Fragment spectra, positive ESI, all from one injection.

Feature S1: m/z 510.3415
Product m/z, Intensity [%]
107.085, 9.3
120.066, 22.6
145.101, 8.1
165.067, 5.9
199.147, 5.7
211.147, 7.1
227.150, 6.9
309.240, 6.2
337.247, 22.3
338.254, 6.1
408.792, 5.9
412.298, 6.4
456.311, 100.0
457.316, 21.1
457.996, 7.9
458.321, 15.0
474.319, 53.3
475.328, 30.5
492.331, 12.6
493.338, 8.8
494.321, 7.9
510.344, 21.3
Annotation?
Likely Thr-CA, CC(O)C(NC(=O)CCC(C)C1CCC2C3C(O)CC4CC(O)CCC4(C)C3CC(O)C12C)C(=O)O or a close isomer (C28H47NO7, [M+H]+). Class: Steroids and steroid derivatives. (p = 0.74). tR 4.1 min.
Annotated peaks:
- 107.085 C8H11+
- 120.066 C4H10NO3+
- 145.101 C11H13+
- 199.147 C15H19+
- 211.147 C16H19+
- 309.240 C19H33O3+
- 456.311 C28H42NO4+
- 474.319 C28H44NO5+
- 492.331 C28H46NO6+
- 510.344 C28H48NO7+ (precursor)

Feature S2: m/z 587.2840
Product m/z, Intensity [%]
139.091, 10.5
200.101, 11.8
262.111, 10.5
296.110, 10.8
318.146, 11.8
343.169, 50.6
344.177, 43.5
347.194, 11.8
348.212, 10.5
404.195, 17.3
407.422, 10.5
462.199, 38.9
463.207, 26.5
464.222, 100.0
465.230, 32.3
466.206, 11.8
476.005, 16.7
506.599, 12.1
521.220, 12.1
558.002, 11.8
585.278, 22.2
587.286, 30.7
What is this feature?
Likely formula C33H38N4O6 ([M+H]+, ion C33H39N4O6+). Class: Tetrapyrroles and derivatives. This scan alone may not settle the call. (p = 0.88). tR 4.1 min.
Annotated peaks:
- 343.169 C24H23O2+
- 344.177 C22H22N3O+
- 348.212 C15H30N3O6+
- 462.199 C26H28N3O5+
- 521.220 C31H29N4O4+
- 587.286 C33H39N4O6+ (precursor)
Chance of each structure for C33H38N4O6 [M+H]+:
- C=CC1=C(C)C(Cc2[nH]c(C=c3[nH]c(=CC4=NC(=O)C(C)C4=CC)c(C)c3CCC(=O)O)c(CCC(=O)O)c2C)NC1=O, p=38%
- other, p=62%

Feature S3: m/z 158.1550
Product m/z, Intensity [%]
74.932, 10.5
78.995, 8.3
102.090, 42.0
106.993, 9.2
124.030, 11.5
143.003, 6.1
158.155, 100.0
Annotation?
Tentative composition C9H20NO+. tR 4.2 min.

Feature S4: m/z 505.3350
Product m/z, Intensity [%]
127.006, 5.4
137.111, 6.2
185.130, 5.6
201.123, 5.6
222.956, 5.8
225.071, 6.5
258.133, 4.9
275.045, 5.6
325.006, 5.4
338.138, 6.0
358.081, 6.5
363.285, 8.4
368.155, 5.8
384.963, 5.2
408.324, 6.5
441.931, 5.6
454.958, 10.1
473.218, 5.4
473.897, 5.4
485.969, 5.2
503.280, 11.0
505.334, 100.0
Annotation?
Tentative composition C24H50NaO9+. Another ion of the same compound would help confirm this. tR 4.2 min.

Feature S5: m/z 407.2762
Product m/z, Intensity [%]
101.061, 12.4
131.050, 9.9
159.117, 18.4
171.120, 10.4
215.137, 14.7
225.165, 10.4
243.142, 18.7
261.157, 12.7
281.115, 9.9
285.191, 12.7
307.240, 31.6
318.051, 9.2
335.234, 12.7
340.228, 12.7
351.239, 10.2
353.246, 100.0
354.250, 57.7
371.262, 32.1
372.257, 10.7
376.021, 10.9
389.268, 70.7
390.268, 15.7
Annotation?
The ion is C24H39O5+. This scan alone may not settle the call. tR 4.3 min.

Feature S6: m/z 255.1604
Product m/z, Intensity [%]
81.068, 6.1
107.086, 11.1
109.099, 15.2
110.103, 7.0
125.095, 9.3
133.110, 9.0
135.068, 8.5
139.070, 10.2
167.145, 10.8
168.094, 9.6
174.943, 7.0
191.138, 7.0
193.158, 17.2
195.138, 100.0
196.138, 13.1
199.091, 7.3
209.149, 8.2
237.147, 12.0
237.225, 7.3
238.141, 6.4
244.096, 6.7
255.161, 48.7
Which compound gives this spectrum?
Tentative composition C14H23O4+. (p = 0.57). tR 4.3 min.
Annotated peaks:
- 107.086 C8H11+
- 125.095 C8H13O+
- 167.145 C11H19O+
- 193.158 C13H21O+
- 195.138 C12H19O2+
- 237.147 C14H21O3+
- 255.161 C14H23O4+ (precursor)

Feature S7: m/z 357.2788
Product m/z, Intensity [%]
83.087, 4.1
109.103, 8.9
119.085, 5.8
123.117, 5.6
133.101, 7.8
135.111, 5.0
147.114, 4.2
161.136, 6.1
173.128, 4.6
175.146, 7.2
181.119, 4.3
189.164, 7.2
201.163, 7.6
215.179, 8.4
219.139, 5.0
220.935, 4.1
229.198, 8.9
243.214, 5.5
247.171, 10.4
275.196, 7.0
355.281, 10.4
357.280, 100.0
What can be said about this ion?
The ion is C24H37O2+. Possibly formed in the source. tR 4.4 min.

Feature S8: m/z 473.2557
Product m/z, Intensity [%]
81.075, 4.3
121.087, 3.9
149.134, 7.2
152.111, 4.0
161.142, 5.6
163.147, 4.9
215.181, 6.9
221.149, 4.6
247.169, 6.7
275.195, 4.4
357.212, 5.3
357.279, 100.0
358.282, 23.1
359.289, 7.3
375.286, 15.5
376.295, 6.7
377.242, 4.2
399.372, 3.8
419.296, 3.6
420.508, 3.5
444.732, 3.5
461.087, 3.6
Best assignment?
The ion is C24H41O7S+. This scan alone may not settle the call. tR 4.4 min.

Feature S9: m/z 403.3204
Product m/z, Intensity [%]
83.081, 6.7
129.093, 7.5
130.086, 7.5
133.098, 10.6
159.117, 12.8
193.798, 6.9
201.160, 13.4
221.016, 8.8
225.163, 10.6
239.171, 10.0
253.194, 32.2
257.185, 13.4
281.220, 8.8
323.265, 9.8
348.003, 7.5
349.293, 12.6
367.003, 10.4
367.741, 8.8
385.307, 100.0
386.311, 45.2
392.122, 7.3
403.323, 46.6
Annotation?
The ion is C26H43O3+. tR 4.4 min.

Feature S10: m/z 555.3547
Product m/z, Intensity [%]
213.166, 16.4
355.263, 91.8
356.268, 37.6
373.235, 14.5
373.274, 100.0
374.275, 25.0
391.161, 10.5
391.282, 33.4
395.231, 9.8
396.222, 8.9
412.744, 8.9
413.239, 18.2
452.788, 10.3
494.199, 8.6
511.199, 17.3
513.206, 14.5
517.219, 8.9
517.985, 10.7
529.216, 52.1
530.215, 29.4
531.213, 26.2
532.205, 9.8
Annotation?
Tentative composition C30H51O9+. This scan alone may not settle the call. Much of the strong signal is not assigned to this ion. tR 4.5 min.

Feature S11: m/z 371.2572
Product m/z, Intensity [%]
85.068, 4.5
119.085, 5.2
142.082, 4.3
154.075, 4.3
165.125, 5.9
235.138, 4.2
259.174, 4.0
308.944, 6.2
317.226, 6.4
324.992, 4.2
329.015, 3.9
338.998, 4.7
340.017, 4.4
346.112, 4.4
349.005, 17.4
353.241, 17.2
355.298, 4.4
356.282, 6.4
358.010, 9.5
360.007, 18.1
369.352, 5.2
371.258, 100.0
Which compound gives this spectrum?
The ion is C24H35O3+. This scan alone may not settle the call. tR 4.5 min.

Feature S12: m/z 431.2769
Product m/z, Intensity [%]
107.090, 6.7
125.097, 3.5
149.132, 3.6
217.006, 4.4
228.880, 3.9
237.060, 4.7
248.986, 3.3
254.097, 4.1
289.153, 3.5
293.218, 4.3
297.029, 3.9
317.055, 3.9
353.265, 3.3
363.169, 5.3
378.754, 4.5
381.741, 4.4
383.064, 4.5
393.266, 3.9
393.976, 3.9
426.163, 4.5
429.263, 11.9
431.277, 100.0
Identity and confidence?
Tentative composition C24H40NaO5+. This scan alone may not settle the call. tR 4.5 min.

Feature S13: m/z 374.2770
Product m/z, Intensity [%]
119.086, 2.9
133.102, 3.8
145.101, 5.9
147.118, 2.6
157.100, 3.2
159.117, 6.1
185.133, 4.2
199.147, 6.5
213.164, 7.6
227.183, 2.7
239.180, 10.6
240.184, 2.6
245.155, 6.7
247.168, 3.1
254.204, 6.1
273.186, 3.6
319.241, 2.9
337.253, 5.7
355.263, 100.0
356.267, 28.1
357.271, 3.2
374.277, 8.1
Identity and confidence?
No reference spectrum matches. No confident formula. Fragments with one fitting formula: 159.117 C12H15+, 145.101 C11H13+. tR 4.5 min.

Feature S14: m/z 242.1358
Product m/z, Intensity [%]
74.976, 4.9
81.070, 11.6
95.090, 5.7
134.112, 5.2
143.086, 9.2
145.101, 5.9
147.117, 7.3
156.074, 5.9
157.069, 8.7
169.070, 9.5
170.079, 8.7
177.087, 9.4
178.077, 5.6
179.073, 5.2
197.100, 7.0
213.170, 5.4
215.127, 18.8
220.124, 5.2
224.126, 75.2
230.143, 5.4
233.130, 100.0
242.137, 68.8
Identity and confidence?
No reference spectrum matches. No confident formula. Precursor loses H2O to 224.126. tR 4.5 min.

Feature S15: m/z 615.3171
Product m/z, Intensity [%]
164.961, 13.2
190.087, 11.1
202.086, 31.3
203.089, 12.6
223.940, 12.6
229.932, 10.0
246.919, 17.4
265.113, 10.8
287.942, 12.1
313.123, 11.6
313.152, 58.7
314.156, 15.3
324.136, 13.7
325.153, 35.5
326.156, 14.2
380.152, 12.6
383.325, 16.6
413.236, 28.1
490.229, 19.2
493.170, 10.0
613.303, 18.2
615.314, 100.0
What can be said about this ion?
Likely formula C33H44N4O6 ([M+Na]+, ion C33H44N4NaO6+). This scan alone may not settle the call. (p = 0.71). tR 4.7 min.
Annotated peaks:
- 190.087 C11H12NO2+
- 202.086 C12H12NO2+
- 313.123 C22H17O2+
- 380.152 C22H22NO5+
- 490.229 C26H33N3NaO5+
- 615.314 C33H44N4NaO6+ (precursor)
Chance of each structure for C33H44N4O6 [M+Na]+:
- Urobilinogen, CCC1=C(C)C(Cc2[nH]c(Cc3[nH]c(CC4NC(=O)C(C)=C4CC)c(C)c3CCC(=O)O)c(CCC(=O)O)c2C)NC1=O, p=29%
- other, p=71%

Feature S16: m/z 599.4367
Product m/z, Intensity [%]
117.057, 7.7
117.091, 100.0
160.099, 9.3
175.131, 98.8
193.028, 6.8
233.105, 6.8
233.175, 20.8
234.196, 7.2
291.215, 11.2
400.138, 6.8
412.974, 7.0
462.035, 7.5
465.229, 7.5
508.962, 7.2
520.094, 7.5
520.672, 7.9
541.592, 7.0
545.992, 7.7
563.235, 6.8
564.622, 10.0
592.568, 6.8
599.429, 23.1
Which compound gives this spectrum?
[M+H]+ of C30H62O11; best candidate, uncertain: PPG (10), CC(O)COC(C)COC(C)COC(C)COC(C)COC(C)COC(C)COC(C)COC(C)COC(C)CO. Class: Organooxygen compounds. (p = 0.52). tR 4.9 min.
Annotated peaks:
- 117.091 C6H13O2+
- 233.175 C12H25O4+
- 291.215 C15H31O5+
Chance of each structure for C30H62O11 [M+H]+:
- PPG (10), CC(O)COC(C)COC(C)COC(C)COC(C)COC(C)COC(C)COC(C)COC(C)COC(C)CO, p=52%
- CC(O)COC(C)COC(C)COC(C)COC(C)COCC(C)OCC(C)OCC(C)OCC(C)OCC(C)O, p=16%
- other, p=32%

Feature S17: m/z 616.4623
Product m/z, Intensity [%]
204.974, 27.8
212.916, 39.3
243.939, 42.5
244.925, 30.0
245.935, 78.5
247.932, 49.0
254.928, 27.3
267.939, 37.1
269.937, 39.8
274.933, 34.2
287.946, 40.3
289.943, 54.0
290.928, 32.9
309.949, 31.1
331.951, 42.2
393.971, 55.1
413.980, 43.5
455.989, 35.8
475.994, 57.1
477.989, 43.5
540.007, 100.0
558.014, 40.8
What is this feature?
Tentative composition C30H66NO11+. This scan alone may not settle the call. Much of the strong signal is not assigned to this ion. tR 4.9 min.

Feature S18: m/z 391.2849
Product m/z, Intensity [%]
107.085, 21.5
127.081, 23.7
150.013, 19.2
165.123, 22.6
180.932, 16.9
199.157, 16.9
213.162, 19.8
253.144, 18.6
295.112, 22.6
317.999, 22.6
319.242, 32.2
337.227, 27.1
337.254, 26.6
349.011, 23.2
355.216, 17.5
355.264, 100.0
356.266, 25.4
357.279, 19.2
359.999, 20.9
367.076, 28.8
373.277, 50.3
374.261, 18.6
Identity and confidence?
Likely formula C24H38O4 ([M+H]+, ion C24H39O4+). Much of the strong signal is not assigned to this ion. tR 4.9 min.

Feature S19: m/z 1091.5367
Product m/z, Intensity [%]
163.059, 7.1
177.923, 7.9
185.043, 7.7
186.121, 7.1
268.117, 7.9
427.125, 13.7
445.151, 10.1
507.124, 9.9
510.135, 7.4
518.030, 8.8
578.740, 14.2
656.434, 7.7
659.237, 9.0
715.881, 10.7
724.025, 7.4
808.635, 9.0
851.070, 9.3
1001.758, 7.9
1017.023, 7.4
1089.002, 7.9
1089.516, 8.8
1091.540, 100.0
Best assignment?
Tentative composition C54H84NaO21+. This scan alone may not settle the call. tR 4.9 min.

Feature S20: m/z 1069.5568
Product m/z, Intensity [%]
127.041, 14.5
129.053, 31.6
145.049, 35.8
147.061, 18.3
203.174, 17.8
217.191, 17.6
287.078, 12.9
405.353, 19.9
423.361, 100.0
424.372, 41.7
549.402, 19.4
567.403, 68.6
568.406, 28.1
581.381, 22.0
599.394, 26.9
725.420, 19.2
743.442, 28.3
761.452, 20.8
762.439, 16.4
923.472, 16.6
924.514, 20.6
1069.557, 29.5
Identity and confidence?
Tentatively Soyasaponin bg, CC1=C(O)C(=O)CC(OC2CC(C)(C)CC3C4=CCC5C6(C)CCC(OC7OC(C(=O)O)C(O)C(O)C7OC7OC(CO)C(O)C(O)C7OC7OC(C)C(O)C(O)C7O)C(C)(CO)C6CCC5(C)C4(C)CCC23C)O1 or a related isomer (C54H84O21, [M+H]+). (p = 0.58). tR 4.9 min.
Annotated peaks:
- 145.049 C6H9O4+
- 287.078 C12H15O8+
- 405.353 C30H45+
- 423.361 C30H47O+
- 599.394 C36H55O7+
- 725.420 C31H65O18+
- 923.472 C51H71O15+
- 1069.557 C54H85O21+ (precursor)
Chance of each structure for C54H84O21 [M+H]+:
- Soyasaponin bg, CC1=C(O)C(=O)CC(OC2CC(C)(C)CC3C4=CCC5C6(C)CCC(OC7OC(C(=O)O)C(O)C(O)C7OC7OC(CO)C(O)C(O)C7OC7OC(C)C(O)C(O)C7O)C(C)(CO)C6CCC5(C)C4(C)CCC23C)O1, p=58%
- other, p=42%

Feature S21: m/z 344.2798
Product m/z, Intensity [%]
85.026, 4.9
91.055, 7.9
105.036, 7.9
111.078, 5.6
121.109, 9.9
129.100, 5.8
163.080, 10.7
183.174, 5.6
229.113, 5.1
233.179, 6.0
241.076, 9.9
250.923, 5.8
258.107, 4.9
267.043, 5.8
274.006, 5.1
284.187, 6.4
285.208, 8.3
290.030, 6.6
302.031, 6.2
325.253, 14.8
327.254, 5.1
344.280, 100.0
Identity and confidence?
Tentative composition C19H38NO4+. tR 4.9 min.

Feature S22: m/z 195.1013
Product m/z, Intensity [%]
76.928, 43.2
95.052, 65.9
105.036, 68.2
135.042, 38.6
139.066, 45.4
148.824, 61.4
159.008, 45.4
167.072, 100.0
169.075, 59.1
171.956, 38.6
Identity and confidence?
Tentative composition C11H15O3+. tR 5.0 min.

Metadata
Organism or sample type: Homo sapiens
MS platform: impact
Sample metadata: method: C18 reverse phase, ESI positive, Maxis Impact HD; material: feces; time: day 12; clinical group: healthy; extract: ethanol-water (9:1)
Study: Malawi Legume Study
